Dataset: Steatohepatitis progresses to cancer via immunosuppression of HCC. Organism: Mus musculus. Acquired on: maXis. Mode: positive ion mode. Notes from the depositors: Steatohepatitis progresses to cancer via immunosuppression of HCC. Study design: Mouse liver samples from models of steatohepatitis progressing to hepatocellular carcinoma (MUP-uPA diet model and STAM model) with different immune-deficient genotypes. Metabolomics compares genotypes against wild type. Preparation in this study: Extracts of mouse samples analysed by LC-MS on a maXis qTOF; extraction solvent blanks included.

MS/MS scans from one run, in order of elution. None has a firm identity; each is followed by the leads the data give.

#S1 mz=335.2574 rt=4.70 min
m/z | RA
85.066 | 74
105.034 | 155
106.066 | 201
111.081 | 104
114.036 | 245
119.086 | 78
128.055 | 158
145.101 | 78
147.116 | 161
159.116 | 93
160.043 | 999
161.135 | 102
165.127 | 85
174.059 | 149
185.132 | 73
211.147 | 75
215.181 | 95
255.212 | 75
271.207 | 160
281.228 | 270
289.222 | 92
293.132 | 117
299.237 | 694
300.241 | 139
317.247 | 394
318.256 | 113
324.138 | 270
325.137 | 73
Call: Ion C21H35O3+, likely [M+H]+ of C21H34O3; structure open. Much of the strong signal is not assigned to this ion.

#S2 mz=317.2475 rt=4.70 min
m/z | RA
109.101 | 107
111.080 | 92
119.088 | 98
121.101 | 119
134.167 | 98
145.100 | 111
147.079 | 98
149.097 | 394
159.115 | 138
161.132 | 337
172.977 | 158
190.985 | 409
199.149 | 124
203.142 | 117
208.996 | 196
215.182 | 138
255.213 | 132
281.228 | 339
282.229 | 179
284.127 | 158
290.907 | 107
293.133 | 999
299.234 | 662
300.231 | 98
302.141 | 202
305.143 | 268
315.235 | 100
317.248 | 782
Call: Composition C21H33O2+; not identified further.

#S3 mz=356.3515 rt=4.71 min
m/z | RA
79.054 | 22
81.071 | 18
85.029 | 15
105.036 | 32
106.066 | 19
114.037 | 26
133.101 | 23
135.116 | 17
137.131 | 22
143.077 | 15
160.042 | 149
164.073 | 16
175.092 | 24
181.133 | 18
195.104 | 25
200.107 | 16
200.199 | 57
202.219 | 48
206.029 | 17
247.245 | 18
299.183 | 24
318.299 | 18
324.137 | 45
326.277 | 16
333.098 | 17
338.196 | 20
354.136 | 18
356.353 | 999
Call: Composition C22H46NO2+; not identified further. This scan alone may not settle the call.

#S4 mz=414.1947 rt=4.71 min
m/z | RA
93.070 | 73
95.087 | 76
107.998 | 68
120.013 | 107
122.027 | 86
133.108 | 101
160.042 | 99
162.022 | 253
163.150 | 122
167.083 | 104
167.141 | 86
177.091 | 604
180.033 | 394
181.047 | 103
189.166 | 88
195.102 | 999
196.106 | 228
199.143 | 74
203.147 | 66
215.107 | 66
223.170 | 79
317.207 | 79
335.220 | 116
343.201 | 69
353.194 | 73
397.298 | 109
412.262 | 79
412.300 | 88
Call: Best ion formula, uncertain: C20H32NO6S+. Estimated probability 0.58.
Fragment ions: 93.070 = C7H9+; 122.027 = C3H8NO2S+; 160.042 = C6H10NO2S+; 162.022 = C5H8NO3S+; 177.091 = C11H13O2+; 180.033 = C5H10NO4S+; 189.166 = C11H25S+; 195.102 = C11H15O3+; 203.147 = C11H23OS+; 215.107 = C14H15O2+; 223.170 = C14H23O2+; 335.220 = C20H31O4+ (HNO2S lost); 353.194 = C19H29O6+ (CH3NS lost)

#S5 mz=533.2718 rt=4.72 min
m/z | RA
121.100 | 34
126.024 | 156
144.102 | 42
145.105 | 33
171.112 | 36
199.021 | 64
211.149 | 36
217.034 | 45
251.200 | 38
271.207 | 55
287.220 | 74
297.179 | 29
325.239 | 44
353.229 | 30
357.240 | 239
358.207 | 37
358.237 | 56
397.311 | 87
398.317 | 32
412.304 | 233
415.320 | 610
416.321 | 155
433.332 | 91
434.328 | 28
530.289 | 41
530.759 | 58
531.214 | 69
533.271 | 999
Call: Best ion formula, uncertain: C27H42NaO9+. This scan alone may not settle the call.

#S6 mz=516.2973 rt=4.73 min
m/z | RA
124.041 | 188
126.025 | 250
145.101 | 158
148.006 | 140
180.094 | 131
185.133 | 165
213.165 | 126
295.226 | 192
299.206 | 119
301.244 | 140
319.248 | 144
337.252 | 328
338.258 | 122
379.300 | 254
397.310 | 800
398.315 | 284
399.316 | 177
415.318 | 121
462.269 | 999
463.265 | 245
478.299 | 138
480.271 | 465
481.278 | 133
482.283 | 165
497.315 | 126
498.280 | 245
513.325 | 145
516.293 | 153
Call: Composition C26H46NO7S+; not identified further.

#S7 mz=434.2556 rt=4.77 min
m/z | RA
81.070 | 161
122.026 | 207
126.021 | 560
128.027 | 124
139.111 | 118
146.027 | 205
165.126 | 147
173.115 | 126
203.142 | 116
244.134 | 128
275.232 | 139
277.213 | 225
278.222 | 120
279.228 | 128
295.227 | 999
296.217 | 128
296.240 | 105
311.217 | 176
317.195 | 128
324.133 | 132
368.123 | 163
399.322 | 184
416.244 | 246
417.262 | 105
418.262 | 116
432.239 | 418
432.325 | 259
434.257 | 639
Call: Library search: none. Formula: undetermined. Precursor loses H2O to 416.244. Small ions: 81.070 C6H9+.

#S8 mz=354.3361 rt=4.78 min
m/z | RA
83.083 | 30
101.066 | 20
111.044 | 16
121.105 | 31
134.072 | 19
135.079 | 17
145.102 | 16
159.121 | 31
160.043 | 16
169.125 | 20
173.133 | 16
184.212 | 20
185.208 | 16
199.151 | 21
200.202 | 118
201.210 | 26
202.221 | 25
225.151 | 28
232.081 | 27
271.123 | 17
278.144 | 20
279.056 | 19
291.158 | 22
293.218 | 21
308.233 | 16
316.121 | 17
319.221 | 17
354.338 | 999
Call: Best ion formula, uncertain: C22H44NO2+.

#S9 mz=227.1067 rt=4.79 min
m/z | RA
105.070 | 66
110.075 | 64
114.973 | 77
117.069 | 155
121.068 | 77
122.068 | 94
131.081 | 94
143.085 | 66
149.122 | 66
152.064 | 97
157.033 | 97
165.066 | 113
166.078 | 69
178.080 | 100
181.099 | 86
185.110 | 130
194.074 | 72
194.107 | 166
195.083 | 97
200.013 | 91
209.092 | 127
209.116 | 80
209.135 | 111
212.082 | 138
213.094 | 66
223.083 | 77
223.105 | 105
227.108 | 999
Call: Best ion formula, uncertain: C15H15O2+.

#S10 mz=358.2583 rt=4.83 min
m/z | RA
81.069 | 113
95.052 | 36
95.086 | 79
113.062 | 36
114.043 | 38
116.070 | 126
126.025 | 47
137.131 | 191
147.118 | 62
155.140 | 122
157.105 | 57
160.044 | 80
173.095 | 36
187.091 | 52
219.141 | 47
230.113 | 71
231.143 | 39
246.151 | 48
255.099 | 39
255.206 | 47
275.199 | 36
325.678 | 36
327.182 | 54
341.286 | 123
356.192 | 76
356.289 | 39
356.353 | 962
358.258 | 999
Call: Best ion formula, uncertain: C19H36NO5+. The call may need more than this one scan.

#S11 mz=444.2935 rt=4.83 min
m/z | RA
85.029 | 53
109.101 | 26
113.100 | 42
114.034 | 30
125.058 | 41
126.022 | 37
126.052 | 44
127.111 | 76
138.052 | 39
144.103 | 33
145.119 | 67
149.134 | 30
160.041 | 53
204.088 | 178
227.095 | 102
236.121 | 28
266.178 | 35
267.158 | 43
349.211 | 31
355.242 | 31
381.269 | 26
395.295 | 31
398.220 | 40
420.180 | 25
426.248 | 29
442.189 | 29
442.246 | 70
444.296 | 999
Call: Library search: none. Formula: undetermined. Small ions: 109.101 C8H13+, 85.029 C4H5O2+.

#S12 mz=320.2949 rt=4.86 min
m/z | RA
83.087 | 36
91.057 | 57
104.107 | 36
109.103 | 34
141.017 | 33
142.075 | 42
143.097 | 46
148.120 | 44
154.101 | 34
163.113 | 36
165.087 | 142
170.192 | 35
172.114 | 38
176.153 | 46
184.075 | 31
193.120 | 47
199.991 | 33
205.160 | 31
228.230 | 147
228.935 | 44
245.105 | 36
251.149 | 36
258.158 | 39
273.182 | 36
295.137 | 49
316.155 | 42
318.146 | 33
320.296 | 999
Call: Best ion formula, uncertain: C21H38NO+.

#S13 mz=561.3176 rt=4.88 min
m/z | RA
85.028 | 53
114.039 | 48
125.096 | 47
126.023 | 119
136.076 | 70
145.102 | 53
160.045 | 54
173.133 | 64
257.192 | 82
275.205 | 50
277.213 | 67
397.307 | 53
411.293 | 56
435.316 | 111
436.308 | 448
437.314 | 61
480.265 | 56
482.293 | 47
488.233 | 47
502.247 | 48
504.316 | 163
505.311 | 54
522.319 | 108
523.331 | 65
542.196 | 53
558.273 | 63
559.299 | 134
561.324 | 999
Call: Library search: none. Formula: undetermined. Small ions: 173.133 C13H17+, 136.076 C8H10NO+, 125.096 C8H13O+, 85.028 C4H5O2+.

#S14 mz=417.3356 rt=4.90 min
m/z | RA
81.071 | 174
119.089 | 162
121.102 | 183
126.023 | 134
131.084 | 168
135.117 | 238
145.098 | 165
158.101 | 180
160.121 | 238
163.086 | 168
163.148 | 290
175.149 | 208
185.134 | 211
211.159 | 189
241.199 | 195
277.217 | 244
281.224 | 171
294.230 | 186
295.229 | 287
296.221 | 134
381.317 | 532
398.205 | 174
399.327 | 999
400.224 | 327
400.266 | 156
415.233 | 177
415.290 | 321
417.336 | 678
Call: Ion C27H45O3+, likely [M+H]+ of C27H44O3; structure open. Much of the strong signal is not assigned to this ion.

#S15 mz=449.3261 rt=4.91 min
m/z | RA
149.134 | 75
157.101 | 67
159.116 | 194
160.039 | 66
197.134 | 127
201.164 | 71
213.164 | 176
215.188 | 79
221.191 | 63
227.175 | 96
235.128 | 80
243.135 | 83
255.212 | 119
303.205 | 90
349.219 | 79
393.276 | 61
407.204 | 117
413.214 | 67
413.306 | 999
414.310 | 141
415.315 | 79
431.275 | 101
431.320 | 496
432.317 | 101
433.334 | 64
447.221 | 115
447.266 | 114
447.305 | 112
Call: Composition C27H45O5+; not identified further.

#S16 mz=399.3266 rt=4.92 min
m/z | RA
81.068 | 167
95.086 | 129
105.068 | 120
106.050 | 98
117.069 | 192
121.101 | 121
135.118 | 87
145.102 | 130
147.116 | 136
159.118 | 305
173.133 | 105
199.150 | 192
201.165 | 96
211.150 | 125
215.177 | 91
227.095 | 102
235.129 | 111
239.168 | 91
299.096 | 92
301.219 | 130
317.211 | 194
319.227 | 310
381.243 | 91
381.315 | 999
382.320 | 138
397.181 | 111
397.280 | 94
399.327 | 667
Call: Composition C27H43O2+; not identified further.

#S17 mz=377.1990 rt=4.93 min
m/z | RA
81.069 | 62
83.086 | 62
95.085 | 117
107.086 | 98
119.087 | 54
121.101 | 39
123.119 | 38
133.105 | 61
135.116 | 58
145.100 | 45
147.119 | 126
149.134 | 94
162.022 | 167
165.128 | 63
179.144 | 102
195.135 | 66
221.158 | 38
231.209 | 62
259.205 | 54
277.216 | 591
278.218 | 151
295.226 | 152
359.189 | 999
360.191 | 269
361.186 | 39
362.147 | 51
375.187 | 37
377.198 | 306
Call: [M+H]+ of C21H29ClN2O2; best candidate, uncertain: CNCC(O)c1ccc(Cl)c(C(=O)NCC23CC4CC(CC(C4)C2)C3)c1. This scan alone may not settle the call. Estimated probability 0.63.
Fragment ions: 81.069 = C6H9+; 83.086 = C6H11+; 95.085 = C7H11+; 107.086 = C8H11+; 165.128 = C11H17O+; 259.205 = C18H27O+; 277.216 = C18H29O2+ (C3HClN2 lost); 359.189 = C21H28ClN2O+ (H2O lost); 377.198 = precursor
Candidates for C21H29ClN2O2 [M+H]+, with the chance of each: CNCC(O)c1ccc(Cl)c(C(=O)NCC23CC4CC(CC(C4)C2)C3)c1 63%; other 37%

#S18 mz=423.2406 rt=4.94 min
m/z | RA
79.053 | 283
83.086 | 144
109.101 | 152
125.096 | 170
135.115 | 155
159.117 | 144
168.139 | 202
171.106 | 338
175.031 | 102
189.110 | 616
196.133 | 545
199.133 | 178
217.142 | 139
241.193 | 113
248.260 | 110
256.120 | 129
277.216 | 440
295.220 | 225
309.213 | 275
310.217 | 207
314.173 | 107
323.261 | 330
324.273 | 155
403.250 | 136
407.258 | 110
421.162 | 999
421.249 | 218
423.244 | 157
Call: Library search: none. Formula: undetermined. Small ions: 168.139 C10H18NO+, 159.117 C12H15+, 109.101 C8H13+, 83.086 C6H11+, 79.053 C6H7+.

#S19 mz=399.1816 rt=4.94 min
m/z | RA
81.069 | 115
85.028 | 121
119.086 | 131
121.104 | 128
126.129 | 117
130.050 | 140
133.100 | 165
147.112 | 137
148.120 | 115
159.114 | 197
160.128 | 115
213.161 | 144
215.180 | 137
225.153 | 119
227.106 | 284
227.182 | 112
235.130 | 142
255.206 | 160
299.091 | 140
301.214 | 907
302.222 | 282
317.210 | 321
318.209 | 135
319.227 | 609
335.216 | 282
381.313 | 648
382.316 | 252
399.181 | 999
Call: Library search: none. Formula: undetermined. Small ions: 147.112 C6H15N2O2+, 130.050 C5H8NO3+, 119.086 C9H11+, 85.028 C4H5O2+, 81.069 C6H9+.
